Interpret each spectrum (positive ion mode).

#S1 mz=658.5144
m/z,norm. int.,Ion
83.0861,4,C6H11+
85.1017,24,C6H13+
87.0446,11,C4H7O2+
89.0602,100,C4H9O2+
90.0635,4,
95.0860,3,
97.1016,4,C7H13+
99.1173,3,
111.1171,5,C8H15+
113.1327,3,
117.0912,10,C6H13O2+
133.0860,68,
134.0893,4,
177.1121,21,C8H17O4+
221.1380,5,C10H21O5+
271.2630,4,
315.2892,4,
447.3464,4,
459.2796,3,
641.4851,6,C33H69O11+ (NH3 lost)
642.4877,3,
658.5144,5,C33H72NO11+ precursor
Result: Tentatively C13-Alcohol-10-ethoxylate, CCCCCCCCCCCCCOCCOCCOCCOCCOCCOCCOCCOCCOCCOCCO or a related isomer (C33H68O11, [M+NH4]+). (p = 0.52). Observed at 5.5 min.
Ranked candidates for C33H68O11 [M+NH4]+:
0.41 C13-Alcohol-10-ethoxylate, CCCCCCCCCCCCCOCCOCCOCCOCCOCCOCCOCCOCCOCCOCCO
0.05 CC(C)CCCCCCCCCCOCCOCCOCCOCCOCCOCCOCCOCCOCCOCCO
0.54 other

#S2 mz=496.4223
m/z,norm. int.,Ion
81.0705,4,
83.0860,4,
85.1017,22,C6H13+
87.0446,3,
89.0602,100,
90.0636,5,
95.0861,4,
97.1016,4,C7H13+
99.1171,3,
111.1171,3,
117.0912,3,
133.0860,62,
134.0893,5,
139.0755,3,
177.1122,20,
195.1228,4,
239.1494,4,C10H23O6+
283.1749,32,C12H27O7+
284.1783,5,
447.3454,3,
479.3944,14,C26H55O7+ (NH3 lost)
480.3980,6,
Result: Tentatively 3,6,9,12,15,18-Hexaoxadotriacontan-1-ol, CCCCCCCCCCCCCCOCCOCCOCCOCCOCCOCCO or a related isomer (C26H54O7, [M+NH4]+). Likely class: Organooxygen compounds. (p = 0.58). Observed at 5.7 min.
Ranked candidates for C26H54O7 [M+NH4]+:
0.58 3,6,9,12,15,18-Hexaoxadotriacontan-1-ol, CCCCCCCCCCCCCCOCCOCCOCCOCCOCCOCCO
0.42 other

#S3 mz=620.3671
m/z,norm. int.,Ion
81.0705,33,C6H9+
83.0861,35,C6H11+
87.0445,26,C4H7O2+
89.0602,95,C4H9O2+
93.0714,20,
95.0860,29,C7H11+
97.1015,45,C7H13+
103.0757,23,C5H11O2+
107.0858,37,C8H11+
109.1028,28,
111.0822,21,
121.1028,21,
123.0819,22,
125.0962,77,C8H13O+
133.0860,51,
135.0821,21,
149.0961,23,C10H13O+
153.0909,24,C9H13O2+
189.1119,70,C9H17O4+
227.1276,100,C12H19O4+
245.1373,25,C12H21O5+
415.2417,38,
Result: Tentative composition C30H54NO12+. A better scan would help confirm this. (p = 0.71). Observed at 4.7 min.

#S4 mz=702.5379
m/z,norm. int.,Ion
83.0861,4,C6H11+
85.1017,25,C6H13+
87.0446,13,C4H7O2+
89.0602,100,C4H9O2+
90.0634,4,
97.1016,5,C7H13+
99.1173,3,
111.1171,4,C8H15+
113.1327,3,
117.0913,11,C6H13O2+
125.0961,3,
131.0705,4,C6H11O3+
133.0860,65,
134.0893,4,
175.0966,3,
177.1121,21,C8H17O4+
221.1380,5,C10H21O5+
315.2892,3,
447.3467,3,
605.4240,3,
685.5101,4,C35H73O12+ (NH3 lost)
702.5406,4,C35H76NO12+ precursor
Result: Ion C35H76NO12+, likely [M+NH4]+ of C35H72O12; structure open. (p = 0.79). Observed at 5.5 min.
Ranked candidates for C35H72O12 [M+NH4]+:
0.47 CCCCCCCCCCCCCOCCOCCOCCOCCOCCOCCOCCOCCOCCOCCOCCO
0.04 CC(C)CCCCCCCCCCOCCOCCOCCOCCOCCOCCOCCOCCOCCOCCOCCO
0.49 other

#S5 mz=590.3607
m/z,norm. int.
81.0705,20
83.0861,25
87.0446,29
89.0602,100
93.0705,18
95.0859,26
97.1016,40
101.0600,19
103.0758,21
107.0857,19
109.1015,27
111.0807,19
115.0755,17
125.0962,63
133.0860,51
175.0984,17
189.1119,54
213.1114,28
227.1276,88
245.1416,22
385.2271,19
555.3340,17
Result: By mass alone: 125.0962 C8H13O+, 115.0755 C6H11O2+, 111.0807 C7H11O+, 109.1015 C8H13+, 107.0857 C8H11+, 103.0758 C5H11O2+, 101.0600 C5H9O2+, 97.1016 C7H13+, 95.0859 C7H11+, 93.0705 C7H9+, 89.0602 C4H9O2+, 87.0446 C4H7O2+, 83.0861 C6H11+, 81.0705 C6H9+. Observed at 5.0 min.

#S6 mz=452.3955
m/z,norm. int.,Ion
81.0704,4,
83.0862,6,C6H11+
85.1018,23,C6H13+
87.0445,4,
89.0602,100,
90.0635,6,
95.0860,6,C7H11+
97.0653,4,C6H9O+
97.1016,5,C7H13+
109.1016,5,C8H13+
111.1171,3,
125.0600,3,
133.0860,69,
134.0892,5,
151.0966,6,C6H15O4+
177.1122,13,
195.1226,6,C8H19O5+
239.1487,49,C10H23O6+
240.1525,6,
435.3692,19,C24H51O6+ (NH3 lost)
436.3722,8,
447.3481,3,
Result: [M+NH4]+ of C24H50O6; probably CCCCCCCCCCCCCCOCCOCCOCCOCCOCCO or a near isomer. Likely class: Organooxygen compounds. (p = 0.72). Observed at 5.7 min.
Ranked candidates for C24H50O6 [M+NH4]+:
0.72 CCCCCCCCCCCCCCOCCOCCOCCOCCOCCO
0.28 other

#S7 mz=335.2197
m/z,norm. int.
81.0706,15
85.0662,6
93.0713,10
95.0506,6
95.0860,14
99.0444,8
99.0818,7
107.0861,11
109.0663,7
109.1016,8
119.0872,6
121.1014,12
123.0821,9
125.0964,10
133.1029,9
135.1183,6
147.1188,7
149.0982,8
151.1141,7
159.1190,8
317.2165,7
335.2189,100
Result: By mass alone: 125.0964 C8H13O+, 121.1014 C9H13+, 109.1016 C8H13+, 107.0861 C8H11+, 99.0444 C5H7O2+, 95.0860 C7H11+, 81.0706 C6H9+. Observed at 4.9 min.

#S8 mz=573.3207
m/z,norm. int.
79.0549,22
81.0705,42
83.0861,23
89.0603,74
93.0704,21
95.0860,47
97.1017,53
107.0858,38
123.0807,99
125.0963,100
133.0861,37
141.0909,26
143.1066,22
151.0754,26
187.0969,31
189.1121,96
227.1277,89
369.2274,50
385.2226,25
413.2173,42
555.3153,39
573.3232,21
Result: Candidate ion formulas, none certain: C28H49N2O8S+ (95% of fragment height). By mass alone: 125.0963 C8H13O+, 123.0807 C8H11O+, 107.0858 C8H11+, 97.1017 C7H13+, 95.0860 C7H11+, 93.0704 C7H9+, 89.0603 C4H9O2+, 83.0861 C6H11+, 81.0705 C6H9+, 79.0549 C6H7+. Observed at 4.7 min.

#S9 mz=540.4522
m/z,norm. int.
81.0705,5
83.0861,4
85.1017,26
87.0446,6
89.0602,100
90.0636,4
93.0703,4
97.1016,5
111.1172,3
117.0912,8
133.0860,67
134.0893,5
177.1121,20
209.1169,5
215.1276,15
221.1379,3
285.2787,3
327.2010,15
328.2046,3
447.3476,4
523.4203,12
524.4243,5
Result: By mass alone: 117.0912 C6H13O2+, 89.0602 C4H9O2+, 87.0446 C4H7O2+, 85.1017 C6H13+. Observed at 5.7 min.

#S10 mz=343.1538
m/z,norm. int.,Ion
95.0496,3,
105.0338,82,C7H5O+
106.0371,7,
163.0752,100,C10H11O2+
164.0786,14,
240.2315,1,
Result: [M+H]+ of C20H22O5; best candidate, uncertain: Di(propylene glycol) dibenzoate, CC(COCC(C)OC(=O)c1ccccc1)OC(=O)c1ccccc1. Likely class: Benzene and substituted derivatives. (p = 0.61). Observed at 5.3 min.
Ranked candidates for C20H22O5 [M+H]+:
0.61 Di(propylene glycol) dibenzoate, CC(COCC(C)OC(=O)c1ccccc1)OC(=O)c1ccccc1
0.11 2-(2-benzoyloxypropoxy)propyl benzoate, CC(COC(=O)c1ccccc1)OCC(C)OC(=O)c1ccccc1
0.10 3-(3-benzoyloxypropoxy)propyl benzoate, O=C(OCCCOCCCOC(=O)c1ccccc1)c1ccccc1
0.09 2-(1-benzoyloxypropan-2-yloxy)propyl benzoate, CC(COC(=O)c1ccccc1)OC(C)COC(=O)c1ccccc1
0.09 other

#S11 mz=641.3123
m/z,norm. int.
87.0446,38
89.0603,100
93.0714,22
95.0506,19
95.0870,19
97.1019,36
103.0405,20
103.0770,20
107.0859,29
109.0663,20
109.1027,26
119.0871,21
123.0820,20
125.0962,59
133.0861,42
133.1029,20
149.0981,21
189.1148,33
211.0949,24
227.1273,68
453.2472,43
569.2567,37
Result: Tentative composition C30H50NaO13+. This ion alone may not settle the call. Observed at 4.6 min.

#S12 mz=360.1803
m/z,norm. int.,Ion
105.0338,44,C7H5O+
106.0371,4,
163.0752,100,C10H11O2+
164.0786,13,
Result: [M+NH4]+ of C20H22O5; best candidate, uncertain: Di(propylene glycol) dibenzoate, CC(COCC(C)OC(=O)c1ccccc1)OC(=O)c1ccccc1. (p = 0.63). Observed at 5.3 min.
Ranked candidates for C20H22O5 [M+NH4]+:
0.63 Di(propylene glycol) dibenzoate, CC(COCC(C)OC(=O)c1ccccc1)OC(=O)c1ccccc1
0.14 2-(2-benzoyloxypropoxy)propyl benzoate, CC(COC(=O)c1ccccc1)OCC(C)OC(=O)c1ccccc1
0.06 2-(1-benzoyloxypropan-2-yloxy)propyl benzoate, CC(COC(=O)c1ccccc1)OC(C)COC(=O)c1ccccc1
0.04 3-(3-benzoyloxypropoxy)propyl benzoate, O=C(OCCCOCCCOC(=O)c1ccccc1)c1ccccc1
0.13 other

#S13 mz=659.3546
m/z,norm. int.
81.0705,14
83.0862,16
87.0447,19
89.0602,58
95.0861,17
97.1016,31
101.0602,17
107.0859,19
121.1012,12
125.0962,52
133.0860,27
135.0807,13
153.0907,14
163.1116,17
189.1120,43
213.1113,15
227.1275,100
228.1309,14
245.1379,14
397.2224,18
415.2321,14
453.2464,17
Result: Candidate ion formulas, none certain: C38H52NaO8+ (96% of fragment height); C35H51N2O10+ (96% of fragment height). By mass alone: 135.0807 C9H11O+, 125.0962 C8H13O+, 121.1012 C9H13+, 107.0859 C8H11+, 101.0602 C5H9O2+, 97.1016 C7H13+, 95.0861 C7H11+, 89.0602 C4H9O2+, 87.0447 C4H7O2+, 83.0862 C6H11+, 81.0705 C6H9+. Observed at 4.9 min.

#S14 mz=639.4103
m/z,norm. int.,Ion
81.0704,9,C6H9+
83.0861,6,C6H11+
85.1018,10,C6H13+
87.0446,8,C4H7O2+
89.0602,52,C4H9O2+
93.0704,6,C7H9+
95.0860,12,C7H11+
97.1016,6,C7H13+
107.0859,9,C8H11+
109.1015,10,C8H13+
117.0914,5,C6H13O2+
119.0857,5,C9H11+
121.1013,6,C9H13+
125.0962,5,C8H13O+
133.0860,29,
137.1325,11,C10H17+
155.1430,5,C10H19O+
177.1122,8,C8H17O4+
184.0733,15,C9H12O4+•
435.3266,5,C30H43O2+
561.3969,9,
639.4079,100,C33H60NaO10+ precursor
Result: Tentative composition C33H60NaO10+. A better scan would help confirm this. (p = 0.71). Observed at 5.5 min.
Ranked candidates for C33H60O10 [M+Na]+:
0.23 Nonoxynol-9, CCCCCCCCCc1ccc(OCCOCCOCCOCCOCCOCCOCCOCCOCCO)cc1
0.09 CCCCCCC(C)(C)c1ccc(OCCOCCOCCOCCOCCOCCOCCOCCOCCO)cc1
0.03 CCC(C)(C)CC(C)(C)c1ccc(OCCOCCOCCOCCOCCOCCOCCOCCOCCO)cc1 (in silico)
0.65 other

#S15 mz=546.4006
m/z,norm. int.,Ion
81.0705,7,C6H9+
83.0862,7,C6H11+
85.1018,15,C6H13+
87.0447,15,C4H7O2+
89.0603,100,
93.0705,7,C7H9+
95.0860,7,C7H11+
119.0857,8,C9H11+
121.0650,30,C8H9O+
125.0962,8,C8H13O+
133.0860,65,
135.0806,6,C9H11O+
147.0806,9,C10H11O+
149.0963,7,C10H13O+
165.0910,18,C10H13O2+
177.1123,18,
209.1175,9,C12H17O3+
227.1270,8,C12H19O4+
247.2056,15,C17H27O+
291.2319,24,C19H31O2+
403.2329,12,C20H35O8+
529.3737,12,C29H53O8+ (NH3 lost)
Result: Tentatively CCCCCCCCCc1ccc(OCCOCCOCCOCCOCCOCCOCCO)cc1 or a related isomer (C29H52O8, [M+NH4]+). Likely class: Benzene and substituted derivatives. (p = 0.52). Observed at 5.5 min.
Ranked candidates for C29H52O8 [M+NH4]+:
0.22 CCCCCCCCCc1ccc(OCCOCCOCCOCCOCCOCCOCCO)cc1
0.18 CCCCCCC(C)(C)c1ccc(OCCOCCOCCOCCOCCOCCOCCO)cc1
0.60 other

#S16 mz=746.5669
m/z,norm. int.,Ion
83.0861,3,
85.1017,24,C6H13+
87.0446,14,C4H7O2+
89.0602,100,C4H9O2+
90.0635,4,
97.1016,4,
99.1172,4,
111.1172,3,
113.1328,3,
117.0913,11,C6H13O2+
131.0704,4,C6H11O3+
133.0860,64,
134.0893,4,
161.1172,3,
175.0966,3,
177.1121,21,C8H17O4+
183.2106,3,
221.1382,4,C10H21O5+
447.3468,3,
649.4498,4,
729.5369,3,
746.5641,3,C37H80NO13+ precursor
Result: Tentatively CCCCCCCCCCCCCOCCOCCOCCOCCOCCOCCOCCOCCOCCOCCOCCOCCO or a related isomer (C37H76O13, [M+NH4]+). (p = 0.51). Observed at 5.5 min.
Ranked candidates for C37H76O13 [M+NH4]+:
0.37 CCCCCCCCCCCCCOCCOCCOCCOCCOCCOCCOCCOCCOCCOCCOCCOCCO
0.04 CC(C)CCCCCCCCCCOCCOCCOCCOCCOCCOCCOCCOCCOCCOCCOCCOCCO
0.59 other

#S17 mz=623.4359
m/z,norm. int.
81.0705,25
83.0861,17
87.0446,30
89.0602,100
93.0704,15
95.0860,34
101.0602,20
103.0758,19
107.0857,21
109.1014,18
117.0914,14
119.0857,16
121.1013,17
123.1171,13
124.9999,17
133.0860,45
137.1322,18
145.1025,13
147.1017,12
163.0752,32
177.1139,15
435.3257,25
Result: By mass alone: 147.1017 C7H15O3+, 137.1322 C10H17+, 123.1171 C9H15+, 121.1013 C9H13+, 119.0857 C9H11+, 117.0914 C6H13O2+, 109.1014 C8H13+, 107.0857 C8H11+, 103.0758 C5H11O2+, 101.0602 C5H9O2+, 95.0860 C7H11+, 93.0704 C7H9+, 89.0602 C4H9O2+, 87.0446 C4H7O2+, 83.0861 C6H11+, 81.0705 C6H9+. Observed at 5.6 min.

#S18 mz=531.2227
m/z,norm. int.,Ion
79.0548,2,
81.0706,1,
87.0445,2,
89.0602,8,C4H9O2+
93.0703,1,
95.0860,2,
97.1016,1,
101.0599,2,
103.0758,1,
107.0858,2,
109.1015,2,
119.0860,2,
125.0962,2,
133.0861,4,
149.0233,46,C8H5O3+
150.0266,4,
167.0338,19,C8H7O4+
168.0374,2,
221.0808,100,C12H13O4+
222.0841,14,
227.1261,1,
447.3490,1,
Result: Tentative composition C28H35O10+. (p = 0.75). Observed at 5.0 min.

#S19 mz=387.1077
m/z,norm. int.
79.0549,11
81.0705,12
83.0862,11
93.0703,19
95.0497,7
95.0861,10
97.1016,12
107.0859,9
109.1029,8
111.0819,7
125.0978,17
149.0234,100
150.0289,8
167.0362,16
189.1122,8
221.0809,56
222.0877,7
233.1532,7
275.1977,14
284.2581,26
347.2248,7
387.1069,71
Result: Candidate ion formulas, none certain: C20H19O8+ (64% of fragment height). The first would be C20H18O8 as [M+H]+. Assuming C20H19O8+: peaks explained: 221.0809 C12H13O4+, 149.0234 C8H5O3+, 107.0859 C8H11+, 95.0861 C7H11+, 95.0497 C6H7O+, 93.0703 C7H9+, 83.0862 C6H11+, 81.0705 C6H9+, 79.0549 C6H7+. Observed at 4.7 min.

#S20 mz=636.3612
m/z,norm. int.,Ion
83.0496,6,C5H7O+
89.0602,11,C4H9O2+
97.1017,7,C7H13+
101.0601,22,C5H9O2+
111.0443,45,C6H7O2+
125.0962,14,C8H13O+
129.0547,54,C6H9O3+
133.0859,8,
133.1012,8,
147.0652,36,C6H11O4+
151.1119,7,C10H15O+
183.1015,23,C10H15O3+
189.1121,14,C9H17O4+
201.1120,100,C10H17O4+
202.1152,11,
227.1274,21,C12H19O4+
245.1382,8,C12H21O5+
329.1593,16,C16H25O7+
401.2169,23,C20H33O8+
402.2202,6,
413.2533,5,C22H37O7+
583.3485,6,
Result: Tentative composition C30H54NO13+. (p = 0.56). Observed at 4.6 min.

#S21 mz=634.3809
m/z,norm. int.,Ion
81.0704,19,C6H9+
83.0860,18,C6H11+
87.0446,25,C4H7O2+
89.0602,68,C4H9O2+
97.1016,40,C7H13+
107.0859,22,C8H11+
121.1014,22,C9H13+
125.0962,64,C8H13O+
133.0860,36,
139.1117,20,C9H15O+
153.0909,23,C9H13O2+
189.1121,59,C9H17O4+
203.1274,27,C10H19O4+
227.1275,100,C12H19O4+
228.1311,16,
241.1430,44,C13H21O4+
397.2219,22,C21H33O7+
411.2378,47,C22H35O7+
415.2317,28,C21H35O8+
429.2480,47,C22H37O8+
581.3323,27,C31H49O10+ (2 H2O + NH3 lost)
599.3416,25,C31H51O11+ (H2O + NH3 lost)
Result: Tentative composition C31H56NO12+. Observed at 5.0 min.

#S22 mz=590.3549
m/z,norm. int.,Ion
83.0861,20,C6H11+
89.0602,36,C4H9O2+
95.0859,28,C7H11+
97.1016,40,C7H13+
107.0859,19,C8H11+
109.1015,14,C8H13+
125.0962,65,C8H13O+
133.0859,18,
137.0597,48,C8H9O2+
171.1015,15,C9H15O3+
189.1118,64,C9H17O4+
203.1092,16,
205.0493,13,C11H9O4+
213.1118,16,C11H17O4+
227.1275,100,C12H19O4+
228.1309,17,
245.1378,17,C12H21O5+
247.0600,20,C13H11O5+
385.2212,34,C20H33O7+
397.2220,17,C21H33O7+
415.2320,18,C21H35O8+
555.3144,21,C29H47O10+ (H2O + NH3 lost)
Result: Tentative composition C29H52NO11+. Observed at 4.9 min.

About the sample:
Listed for the study as a whole: Homo sapiens, environmental samples
MS platform: Orbitrap (Q-Exactive)
Preparation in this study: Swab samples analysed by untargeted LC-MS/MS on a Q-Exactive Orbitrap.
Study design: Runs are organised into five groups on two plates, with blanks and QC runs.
Sample: material: swab
